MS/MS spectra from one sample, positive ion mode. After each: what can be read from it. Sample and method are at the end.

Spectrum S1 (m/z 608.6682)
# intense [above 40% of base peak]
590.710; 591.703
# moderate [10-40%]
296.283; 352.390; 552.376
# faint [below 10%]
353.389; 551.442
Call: Likely inorganic or metal-containing ion. This scan alone may not settle the call. Retention 31.4 min.

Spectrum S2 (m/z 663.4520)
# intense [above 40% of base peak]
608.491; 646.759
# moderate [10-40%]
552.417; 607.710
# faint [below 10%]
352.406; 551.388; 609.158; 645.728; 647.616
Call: The ion is C42H64O4P+. This scan alone may not settle the call. Some main peaks are unassigned, so the spectrum may be mixed. Retention 31.0 min.

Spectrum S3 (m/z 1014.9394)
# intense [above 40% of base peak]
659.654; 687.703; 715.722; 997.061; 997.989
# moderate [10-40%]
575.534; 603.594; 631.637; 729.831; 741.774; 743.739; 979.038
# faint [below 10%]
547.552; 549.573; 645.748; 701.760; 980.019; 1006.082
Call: Tentative composition C65H124NO6+. Retention 31.1 min.

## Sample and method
Source given for the study: soil microbial community
Acquired on: LTQ Orbitrap Velos Pro
Study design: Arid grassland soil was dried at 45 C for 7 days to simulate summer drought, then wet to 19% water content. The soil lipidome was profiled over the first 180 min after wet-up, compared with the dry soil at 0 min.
Sample metadata: method: LC-MS/MS positive mode, reversed-phase lipidomics; time: 30 min after wet-up; material: arid grassland soil; treatment: rewetting with water to 19% gravimetric water
Project: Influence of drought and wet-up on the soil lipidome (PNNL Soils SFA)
